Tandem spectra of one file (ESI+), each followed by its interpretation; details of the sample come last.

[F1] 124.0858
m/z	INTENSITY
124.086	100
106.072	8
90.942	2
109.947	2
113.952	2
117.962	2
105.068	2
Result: Best ion formula, uncertain: C6H10N3+. This scan alone may not settle the call. Retention 696 s.

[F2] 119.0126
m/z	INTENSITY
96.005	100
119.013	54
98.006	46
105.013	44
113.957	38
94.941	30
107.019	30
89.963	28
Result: Likely inorganic or metal-containing ion. This scan alone may not settle the call. Estimated probability 0.76. Retention 697 s.

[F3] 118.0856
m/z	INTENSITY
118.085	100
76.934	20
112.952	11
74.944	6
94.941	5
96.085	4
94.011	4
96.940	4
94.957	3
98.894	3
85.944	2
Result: Ion formula C5H12NO2+; adduct and structure open. This scan alone may not settle the call. Retention 700 s.

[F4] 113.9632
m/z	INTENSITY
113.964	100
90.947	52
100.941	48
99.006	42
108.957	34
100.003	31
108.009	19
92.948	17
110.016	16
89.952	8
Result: Likely inorganic or metal-containing ion. Estimated probability 0.80. Retention 700 s.

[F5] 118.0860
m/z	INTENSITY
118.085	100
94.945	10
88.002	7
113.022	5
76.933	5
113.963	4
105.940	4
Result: Best ion formula, uncertain: C5H12NO2+. Retention 701 s.

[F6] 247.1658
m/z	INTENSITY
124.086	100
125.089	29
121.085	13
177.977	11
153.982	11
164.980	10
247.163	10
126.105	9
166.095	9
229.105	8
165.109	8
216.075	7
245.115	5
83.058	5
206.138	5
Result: Ion formula C12H19N6+; adduct and structure open. This scan alone may not settle the call. Estimated probability 0.96. Retention 712 s.
Annotated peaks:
m/z 206.138 C10H16N5+ (C2H3N lost)
m/z 124.086 C6H10N3+

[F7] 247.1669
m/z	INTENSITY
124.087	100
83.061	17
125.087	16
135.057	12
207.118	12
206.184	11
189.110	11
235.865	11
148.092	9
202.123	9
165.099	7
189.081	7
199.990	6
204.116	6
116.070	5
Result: Ion formula C12H19N6+; adduct and structure open. This scan alone may not settle the call. Estimated probability 0.97. Retention 713 s.
Annotated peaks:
m/z 124.087 C6H10N3+
m/z 83.061 C4H7N2+

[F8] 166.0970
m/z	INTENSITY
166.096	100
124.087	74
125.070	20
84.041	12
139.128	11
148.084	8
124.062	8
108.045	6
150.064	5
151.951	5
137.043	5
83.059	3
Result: Ion C8H12N3O+, likely [M+H]+ of C8H11N3O; structure open. Estimated probability 0.87. Retention 717 s.
Ranked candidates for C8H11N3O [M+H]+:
0.08 CC(=O)Nc1ccc(C)c(N)n1 (in silico)
0.04 CC(=O)Nc1cc(C)cc(N)n1 (in silico)
0.03 CC(=O)Nc1nc(N)ccc1C (in silico)
0.85 something else
Annotated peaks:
m/z 166.096 precursor
m/z 125.070 C6H9N2O+ (C2H3N lost)
m/z 124.087 C6H10N3+ (C2H2O lost)
m/z 108.045 C6H6NO+ (C2H6N2 lost)
m/z 83.059 C4H7N2+ (C4H5NO lost)

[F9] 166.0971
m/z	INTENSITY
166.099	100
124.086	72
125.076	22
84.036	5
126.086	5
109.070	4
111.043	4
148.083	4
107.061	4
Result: Ion C8H12N3O+, likely [M+H]+ of C8H11N3O; structure open. This scan alone may not settle the call. Estimated probability 0.92. Retention 718 s.
Annotated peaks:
m/z 166.099 precursor
m/z 124.086 C6H10N3+ (C2H2O lost)
m/z 107.061 C6H7N2+ (C2H5NO lost)

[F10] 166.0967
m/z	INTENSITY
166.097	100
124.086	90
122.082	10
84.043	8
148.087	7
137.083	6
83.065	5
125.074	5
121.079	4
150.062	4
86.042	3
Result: Ion C8H12N3O+, likely [M+H]+ of C8H11N3O; structure open. Estimated probability 0.88. Retention 718 s.
Ranked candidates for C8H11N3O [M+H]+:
0.08 CC(=O)Nc1ccc(C)c(N)n1 (in silico)
0.04 CC(=O)Nc1cc(C)cc(N)n1 (in silico)
0.03 CC(=O)Nc1nc(N)ccc1C (in silico)
0.85 something else
Annotated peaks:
m/z 166.097 precursor
m/z 148.087 C8H10N3+ (H2O lost)
m/z 124.086 C6H10N3+ (C2H2O lost)
m/z 84.043 C4H6NO+ (C4H6N2 lost)

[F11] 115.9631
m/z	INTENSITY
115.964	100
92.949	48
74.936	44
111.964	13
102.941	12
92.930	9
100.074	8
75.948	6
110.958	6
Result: Likely inorganic or metal-containing ion. Estimated probability 0.80. Retention 719 s.

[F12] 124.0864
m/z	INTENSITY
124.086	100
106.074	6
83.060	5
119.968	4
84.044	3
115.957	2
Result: Best ion formula, uncertain: C6H10N3+. Retention 736 s.

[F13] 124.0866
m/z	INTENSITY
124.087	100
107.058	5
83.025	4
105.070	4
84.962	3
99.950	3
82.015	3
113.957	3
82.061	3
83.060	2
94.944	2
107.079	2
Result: Ion formula C6H10N3+; adduct and structure open. Retention 741 s.

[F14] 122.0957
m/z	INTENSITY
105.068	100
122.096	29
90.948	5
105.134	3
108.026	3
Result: Ion formula C8H12N+; adduct and structure open. This scan alone may not settle the call. Estimated probability 0.98. Retention 746 s.
Annotated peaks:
m/z 122.096 precursor
m/z 105.068 C8H9+ (NH3 lost)

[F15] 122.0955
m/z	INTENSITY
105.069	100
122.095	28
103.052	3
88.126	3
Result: Ion formula C8H12N+; adduct and structure open. Likely class: Benzene and substituted derivatives. This scan alone may not settle the call. Estimated probability 0.98. Retention 746 s.
Annotated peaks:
m/z 122.095 precursor
m/z 105.069 C8H9+ (NH3 lost)

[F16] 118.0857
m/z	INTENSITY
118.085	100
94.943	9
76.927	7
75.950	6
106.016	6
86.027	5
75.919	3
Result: Best ion formula, uncertain: C5H12NO2+. This scan alone may not settle the call. Retention 746 s.

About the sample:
Study organism: Escherichia coli
Acquired on: maXis 4G
Study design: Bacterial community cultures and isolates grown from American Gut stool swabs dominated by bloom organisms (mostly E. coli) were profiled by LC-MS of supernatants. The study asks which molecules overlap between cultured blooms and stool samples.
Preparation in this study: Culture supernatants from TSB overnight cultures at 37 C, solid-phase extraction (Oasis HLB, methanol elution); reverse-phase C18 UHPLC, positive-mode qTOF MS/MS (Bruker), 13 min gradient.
Medium: tryptic soy broth
Material: culture supernatant
Extract: solid-phase extraction, methanol eluate
Dataset: AMG Bloom Attack
Tags: bacteria, cultures, bloom
MassIVE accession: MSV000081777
